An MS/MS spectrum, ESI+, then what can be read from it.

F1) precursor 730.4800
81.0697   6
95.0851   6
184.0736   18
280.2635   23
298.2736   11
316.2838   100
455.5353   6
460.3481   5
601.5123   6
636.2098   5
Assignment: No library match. Formula: undetermined. Low-mass fragments fit 95.0851 C7H11+, 81.0697 C6H9+. Retention 4.8 min.

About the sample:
Species: Cucumis melo
Mass spectrometer: Q Exactive
Study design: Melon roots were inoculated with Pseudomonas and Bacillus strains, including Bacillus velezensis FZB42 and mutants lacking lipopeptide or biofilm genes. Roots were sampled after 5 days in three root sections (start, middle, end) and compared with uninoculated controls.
This injection: time: 5 days; material: root, start section; genotype: FZB42 fen mutant; treatment: Bacillus velezensis FZB42
Data set: bacterized roots
